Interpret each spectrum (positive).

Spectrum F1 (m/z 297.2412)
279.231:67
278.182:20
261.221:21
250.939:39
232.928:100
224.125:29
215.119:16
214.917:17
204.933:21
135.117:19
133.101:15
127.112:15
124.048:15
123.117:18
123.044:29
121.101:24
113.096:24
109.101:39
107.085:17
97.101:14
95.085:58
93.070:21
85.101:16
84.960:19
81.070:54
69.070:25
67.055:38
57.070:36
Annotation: Ion formula C18H33O3+; adduct and structure open. Estimated probability 1.00. Eluted at 4.4 min.
Peak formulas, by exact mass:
  279.231: C18H31O2+ (H2O lost)
  261.221: C18H29O+ (2 H2O lost)
  135.117: C10H15+ (C8H18O3 lost)
  133.101: C10H13+ (C8H20O3 lost)
  127.112: C8H15O+ (C10H18O2 lost)
  123.117: C9H15+ (C9H18O3 lost)
  123.044: C7H7O2+ (C11H26O lost)
  121.101: C9H13+ (C9H20O3 lost)
  113.096: C7H13O+ (C11H20O2 lost)
  109.101: C8H13+ (C10H20O3 lost)
  107.085: C8H11+ (C10H22O3 lost)
  97.101: C7H13+
  95.085: C7H11+
  93.070: C7H9+
  85.101: C6H13+
  81.070: C6H9+
  69.070: C5H9+
  67.055: C5H7+
  57.070: C4H9+

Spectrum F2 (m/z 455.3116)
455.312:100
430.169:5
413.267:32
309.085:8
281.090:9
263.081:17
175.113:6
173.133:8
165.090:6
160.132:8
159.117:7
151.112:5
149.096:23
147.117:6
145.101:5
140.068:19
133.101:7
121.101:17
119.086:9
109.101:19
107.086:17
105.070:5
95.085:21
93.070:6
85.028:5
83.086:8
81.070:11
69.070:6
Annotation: Ion formula probably C29H43O4+. A better scan would help confirm this. Estimated probability 0.51. Eluted at 4.5 min.
Peak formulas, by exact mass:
  455.312: precursor
  413.267: C26H37O4+ (C3H6 lost)
  175.113: C12H15O+
  173.133: C13H17+
  165.090: C10H13O2+
  159.117: C12H15+
  151.112: C10H15O+
  149.096: C10H13O+
  147.117: C11H15+
  145.101: C11H13+
  133.101: C10H13+
  121.101: C9H13+
  119.086: C9H11+
  109.101: C8H13+
  107.086: C8H11+
  105.070: C8H9+
  95.085: C7H11+
  93.070: C7H9+
  85.028: C4H5O2+
  83.086: C6H11+
  81.070: C6H9+
  69.070: C5H9+

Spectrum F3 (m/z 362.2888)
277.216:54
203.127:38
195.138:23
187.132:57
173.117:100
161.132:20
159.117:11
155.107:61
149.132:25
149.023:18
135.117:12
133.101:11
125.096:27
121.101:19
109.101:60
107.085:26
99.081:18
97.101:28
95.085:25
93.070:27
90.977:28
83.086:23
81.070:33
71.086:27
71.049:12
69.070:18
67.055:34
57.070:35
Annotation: C19H40NO5+; most likely C19H36O5 as [M+NH4]+. No structure assigned. Class: Fatty Acyls. Estimated probability 0.97. Eluted at 4.5 min.
Peak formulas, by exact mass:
  277.216: C18H29O2+ (CH11NO3 lost)
  203.127: C10H19O4+ (C9H21NO lost)
  195.138: C12H19O2+ (C7H21NO3 lost)
  187.132: C10H19O3+ (C9H21NO2 lost)
  173.117: C9H17O3+ (C10H23NO2 lost)
  161.132: C12H17+
  159.117: C12H15+
  155.107: C9H15O2+
  149.132: C11H17+
  135.117: C10H15+
  133.101: C10H13+
  125.096: C8H13O+
  121.101: C9H13+
  109.101: C8H13+
  107.085: C8H11+
  99.081: C6H11O+
  97.101: C7H13+
  95.085: C7H11+
  93.070: C7H9+
  83.086: C6H11+
  81.070: C6H9+
  71.086: C5H11+
  71.049: C4H7O+
  69.070: C5H9+
  67.055: C5H7+
  57.070: C4H9+

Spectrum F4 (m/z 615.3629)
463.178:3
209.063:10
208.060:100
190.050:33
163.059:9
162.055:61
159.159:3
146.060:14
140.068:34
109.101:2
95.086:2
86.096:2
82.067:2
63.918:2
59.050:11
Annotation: Ion formula probably C34H51N2O8+. Class: Steroids and steroid derivatives. Estimated probability 0.65. Eluted at 4.5 min.
Peak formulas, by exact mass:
  208.060: C10H10NO4+
  190.050: C10H8NO3+
  162.055: C9H8NO2+
  146.060: C9H8NO+
  59.050: C3H7O+

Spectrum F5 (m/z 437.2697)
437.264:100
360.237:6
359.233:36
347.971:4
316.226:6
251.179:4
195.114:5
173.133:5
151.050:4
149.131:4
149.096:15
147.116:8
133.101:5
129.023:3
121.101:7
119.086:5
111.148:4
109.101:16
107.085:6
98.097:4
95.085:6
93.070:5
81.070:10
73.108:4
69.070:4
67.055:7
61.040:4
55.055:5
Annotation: By mass alone: 173.133 C13H17+, 147.116 C11H15+, 133.101 C10H13+, 121.101 C9H13+, 119.086 C9H11+, 109.101 C8H13+, 107.085 C8H11+, 98.097 C6H12N+, 95.085 C7H11+, 93.070 C7H9+, 81.070 C6H9+, 69.070 C5H9+, 67.055 C5H7+, 55.055 C4H7+. No confident formula. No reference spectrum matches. Eluted at 4.5 min.

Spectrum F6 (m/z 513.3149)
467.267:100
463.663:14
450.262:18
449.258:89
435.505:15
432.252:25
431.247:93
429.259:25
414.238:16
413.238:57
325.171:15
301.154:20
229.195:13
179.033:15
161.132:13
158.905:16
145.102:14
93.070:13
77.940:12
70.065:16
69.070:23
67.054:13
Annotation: By mass alone: 161.132 C12H17+, 145.102 C11H13+, 93.070 C7H9+, 70.065 C4H8N+, 69.070 C5H9+, 67.054 C5H7+. Possible markers: 70.065 (proline immonium). No confident formula. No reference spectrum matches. Eluted at 4.5 min.

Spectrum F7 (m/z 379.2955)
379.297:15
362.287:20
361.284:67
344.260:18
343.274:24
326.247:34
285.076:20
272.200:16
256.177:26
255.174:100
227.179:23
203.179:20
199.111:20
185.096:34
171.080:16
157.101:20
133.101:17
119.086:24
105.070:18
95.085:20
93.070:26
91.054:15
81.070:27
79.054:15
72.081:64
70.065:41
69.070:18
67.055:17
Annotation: C22H39N2O3+; most likely C22H38N2O3 as [M+H]+. No structure assigned. Estimated probability 0.87. Eluted at 4.5 min.
Peak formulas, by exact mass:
  379.297: precursor
  361.284: C22H37N2O2+ (H2O lost)
  344.260: C22H34NO2+ (H2O + NH3 lost)
  343.274: C22H35N2O+ (2 H2O lost)
  326.247: C22H32NO+ (2 H2O + NH3 lost)
  203.179: C15H23+ (C7H16N2O3 lost)
  199.111: C14H15O+ (C8H24N2O2 lost)
  185.096: C13H13O+ (C9H26N2O2 lost)
  171.080: C12H11O+
  157.101: C12H13+
  133.101: C10H13+
  119.086: C9H11+
  105.070: C8H9+
  95.085: C7H11+
  93.070: C7H9+
  91.054: C7H7+
  81.070: C6H9+
  79.054: C6H7+
  72.081: C4H10N+
  70.065: C4H8N+
  69.070: C5H9+
  67.055: C5H7+

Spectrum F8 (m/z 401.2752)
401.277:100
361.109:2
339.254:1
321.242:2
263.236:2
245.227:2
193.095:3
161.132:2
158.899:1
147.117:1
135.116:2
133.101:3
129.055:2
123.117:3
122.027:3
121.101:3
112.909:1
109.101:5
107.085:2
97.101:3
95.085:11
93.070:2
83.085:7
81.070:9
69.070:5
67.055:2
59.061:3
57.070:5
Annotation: C22H38N2NaO3+; most likely C22H38N2O3 as [M+Na]+. No structure assigned. Another ion of the same compound would help confirm this. Estimated probability 0.81. Eluted at 4.5 min.
Peak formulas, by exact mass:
  401.277: precursor
  339.254: C21H34NNaO+•
  321.242: C20H33O3+ (C2H5N2Na lost)
  263.236: C18H31O+ (C4H7N2NaO2 lost)
  245.227: C18H29+ (C4H9N2NaO3 lost)
  193.095: C8H14N2NaO2+
  161.132: C12H17+
  147.117: C11H15+
  135.116: C10H15+
  133.101: C10H13+
  129.055: C6H9O3+
  123.117: C9H15+
  121.101: C9H13+
  109.101: C8H13+
  107.085: C8H11+
  97.101: C7H13+
  95.085: C7H11+
  93.070: C7H9+
  83.085: C6H11+
  81.070: C6H9+
  69.070: C5H9+
  67.055: C5H7+
  59.061: C2H7N2+
  57.070: C4H9+

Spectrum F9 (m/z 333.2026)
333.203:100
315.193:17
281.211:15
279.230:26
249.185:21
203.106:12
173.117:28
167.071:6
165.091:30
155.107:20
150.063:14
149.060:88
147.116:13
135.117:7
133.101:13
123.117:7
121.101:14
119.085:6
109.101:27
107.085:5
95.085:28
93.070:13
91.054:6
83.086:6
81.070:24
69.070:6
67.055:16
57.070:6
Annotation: C18H30NaO4+; most likely C18H30O4 as [M+Na]+. No structure assigned. Estimated probability 0.72. Eluted at 4.5 min.
Peak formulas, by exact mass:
  333.203: precursor
  315.193: C18H28NaO3+ (H2O lost)
  281.211: C17H29O3+ (CHNaO lost)
  249.185: C16H25O2+ (C2H5NaO2 lost)
  173.117: C9H17O3+ (C9H13NaO lost)
  167.071: C9H11O3+ (C9H19NaO lost)
  165.091: C10H13O2+ (C8H17NaO2 lost)
  155.107: C9H15O2+ (C9H15NaO2 lost)
  149.060: C9H9O2+ (C9H21NaO2 lost)
  147.116: C11H15+ (C7H15NaO4 lost)
  135.117: C10H15+ (C8H15NaO4 lost)
  133.101: C10H13+
  123.117: C9H15+
  121.101: C9H13+
  119.085: C9H11+
  109.101: C8H13+
  107.085: C8H11+
  95.085: C7H11+
  93.070: C7H9+
  91.054: C7H7+
  83.086: C6H11+
  81.070: C6H9+
  69.070: C5H9+
  67.055: C5H7+
  57.070: C4H9+

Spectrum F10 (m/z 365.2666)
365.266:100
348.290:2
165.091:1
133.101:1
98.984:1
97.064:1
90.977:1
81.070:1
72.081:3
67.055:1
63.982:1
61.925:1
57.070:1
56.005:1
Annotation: Ion formula probably C22H37O4+. A better scan would help confirm this. Eluted at 4.5 min.

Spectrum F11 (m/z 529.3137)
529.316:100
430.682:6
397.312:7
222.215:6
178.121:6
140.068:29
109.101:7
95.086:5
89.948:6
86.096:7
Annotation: By mass alone: 109.101 C8H13+, 95.086 C7H11+, 86.096 C5H12N+. Possible markers: 86.096 (leucine or isoleucine immonium). No confident formula. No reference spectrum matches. Eluted at 4.6 min.

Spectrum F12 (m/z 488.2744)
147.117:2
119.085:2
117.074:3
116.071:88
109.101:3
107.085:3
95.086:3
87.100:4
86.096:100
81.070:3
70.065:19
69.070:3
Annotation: Ion formula probably C26H38N3O6+. Class: Carboxylic acids and derivatives. Estimated probability 0.88. Eluted at 4.6 min.
Peak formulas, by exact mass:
  116.071: C5H10NO2+
  86.096: C5H12N+
  70.065: C4H8N+

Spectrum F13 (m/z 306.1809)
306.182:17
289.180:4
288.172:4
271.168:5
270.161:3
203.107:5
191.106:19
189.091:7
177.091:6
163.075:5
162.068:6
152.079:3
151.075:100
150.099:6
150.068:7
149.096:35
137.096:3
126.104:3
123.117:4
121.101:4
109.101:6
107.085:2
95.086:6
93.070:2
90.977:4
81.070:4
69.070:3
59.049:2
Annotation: Tentative formulas, best first: C16H24N3O3+ (97% of fragment height). Top candidate: [M+H]+ of C16H23N3O3. If C16H24N3O3+: peaks explained: 288.172 C16H22N3O2+, 203.107 C13H15O2+, 191.106 C12H15O2+, 189.091 C12H13O2+, 177.091 C11H13O2+, 163.075 C10H11O2+, 151.075 C9H11O2+, 149.096 C10H13O+, 121.101 C9H13+, 109.101 C8H13+, 95.086 C7H11+, 81.070 C6H9+. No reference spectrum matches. Eluted at 4.6 min.

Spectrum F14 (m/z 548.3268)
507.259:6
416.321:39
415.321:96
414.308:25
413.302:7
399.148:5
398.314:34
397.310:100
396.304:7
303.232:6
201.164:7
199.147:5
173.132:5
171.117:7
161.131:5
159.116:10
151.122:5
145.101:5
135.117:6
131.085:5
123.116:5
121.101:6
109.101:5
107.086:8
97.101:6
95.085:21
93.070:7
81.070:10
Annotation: Ion formula C27H50NO8S+; adduct and structure open. Eluted at 4.6 min.

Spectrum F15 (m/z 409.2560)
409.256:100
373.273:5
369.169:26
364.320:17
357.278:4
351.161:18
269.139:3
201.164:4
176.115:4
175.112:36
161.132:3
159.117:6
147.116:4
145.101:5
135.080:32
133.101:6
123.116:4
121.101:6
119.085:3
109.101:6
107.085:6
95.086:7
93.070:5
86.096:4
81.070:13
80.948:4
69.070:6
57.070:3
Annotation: By mass alone: 159.117 C12H15+, 147.116 C11H15+, 145.101 C11H13+, 133.101 C10H13+, 123.116 C9H15+, 121.101 C9H13+, 119.085 C9H11+, 109.101 C8H13+, 107.085 C8H11+, 95.086 C7H11+, 93.070 C7H9+, 86.096 C5H12N+, 81.070 C6H9+, 69.070 C5H9+, 57.070 C4H9+. No confident formula. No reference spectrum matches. Eluted at 4.6 min.

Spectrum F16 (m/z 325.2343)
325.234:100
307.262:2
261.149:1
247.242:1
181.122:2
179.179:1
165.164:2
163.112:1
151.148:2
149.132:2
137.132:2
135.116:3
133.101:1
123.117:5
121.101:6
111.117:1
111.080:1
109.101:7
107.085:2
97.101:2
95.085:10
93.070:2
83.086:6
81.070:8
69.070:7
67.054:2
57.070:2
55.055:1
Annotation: Ion formula probably C17H34NaO4+. Estimated probability 0.76. Eluted at 4.6 min.
Peak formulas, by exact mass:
  325.234: precursor
  179.179: C13H23+ (C4H11NaO4 lost)
  165.164: C12H21+ (C5H13NaO4 lost)
  163.112: C11H15O+ (C6H19NaO3 lost)
  151.148: C11H19+ (C6H15NaO4 lost)
  149.132: C11H17+ (C6H17NaO4 lost)
  137.132: C10H17+ (C7H17NaO4 lost)
  135.116: C10H15+ (C7H19NaO4 lost)
  133.101: C10H13+ (C7H21NaO4 lost)
  123.117: C9H15+
  121.101: C9H13+
  111.117: C8H15+
  111.080: C7H11O+
  109.101: C8H13+
  107.085: C8H11+
  97.101: C7H13+
  95.085: C7H11+
  93.070: C7H9+
  83.086: C6H11+
  81.070: C6H9+
  69.070: C5H9+
  67.054: C5H7+
  57.070: C4H9+
  55.055: C4H7+

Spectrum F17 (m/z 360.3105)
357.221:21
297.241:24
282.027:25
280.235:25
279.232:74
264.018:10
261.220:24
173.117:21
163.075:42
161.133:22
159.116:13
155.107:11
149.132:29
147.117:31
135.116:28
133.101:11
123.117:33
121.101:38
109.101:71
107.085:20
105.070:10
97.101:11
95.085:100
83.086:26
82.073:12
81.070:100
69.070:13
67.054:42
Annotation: Ion formula probably C20H42NO4+. Estimated probability 0.63. Eluted at 4.6 min.
Peak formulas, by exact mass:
  297.241: C18H33O3+ (C2H9NO lost)
  279.232: C18H31O2+ (C2H11NO2 lost)
  261.220: C18H29O+ (C2H13NO3 lost)
  173.117: C9H17O3+ (C11H25NO lost)
  161.133: C12H17+ (C8H25NO4 lost)
  159.116: C12H15+
  155.107: C9H15O2+
  149.132: C11H17+
  147.117: C11H15+
  135.116: C10H15+
  133.101: C10H13+
  123.117: C9H15+
  121.101: C9H13+
  109.101: C8H13+
  107.085: C8H11+
  105.070: C8H9+
  97.101: C7H13+
  95.085: C7H11+
  83.086: C6H11+
  81.070: C6H9+
  69.070: C5H9+
  67.054: C5H7+

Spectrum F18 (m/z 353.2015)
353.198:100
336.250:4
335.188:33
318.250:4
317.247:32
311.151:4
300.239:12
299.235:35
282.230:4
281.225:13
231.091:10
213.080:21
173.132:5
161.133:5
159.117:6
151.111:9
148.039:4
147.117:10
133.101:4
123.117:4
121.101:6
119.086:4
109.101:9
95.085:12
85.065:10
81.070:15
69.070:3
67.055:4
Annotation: By mass alone: 173.132 C13H17+, 161.133 C12H17+, 159.117 C12H15+, 147.117 C11H15+, 133.101 C10H13+, 123.117 C9H15+, 121.101 C9H13+, 119.086 C9H11+, 109.101 C8H13+, 95.085 C7H11+, 81.070 C6H9+, 69.070 C5H9+, 67.055 C5H7+. No confident formula. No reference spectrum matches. Eluted at 4.6 min.

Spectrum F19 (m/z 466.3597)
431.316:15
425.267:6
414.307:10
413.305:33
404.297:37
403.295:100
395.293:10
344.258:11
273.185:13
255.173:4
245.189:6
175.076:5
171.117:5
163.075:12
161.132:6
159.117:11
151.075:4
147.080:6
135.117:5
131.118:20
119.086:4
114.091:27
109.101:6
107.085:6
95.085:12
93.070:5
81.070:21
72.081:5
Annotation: By mass alone: 161.132 C12H17+, 159.117 C12H15+, 135.117 C10H15+, 109.101 C8H13+, 107.085 C8H11+, 95.085 C7H11+, 81.070 C6H9+. No confident formula. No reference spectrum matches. Eluted at 4.7 min.

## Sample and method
Species: Mus musculus
Instrument: Q Exactive
Study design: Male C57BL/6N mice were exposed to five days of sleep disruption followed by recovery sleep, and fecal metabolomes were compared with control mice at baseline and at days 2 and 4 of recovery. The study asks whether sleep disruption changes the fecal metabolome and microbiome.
Material: feces
Strain: C57BL/6N
Method: C18 UHPLC, Q Exactive, positive mode
Project: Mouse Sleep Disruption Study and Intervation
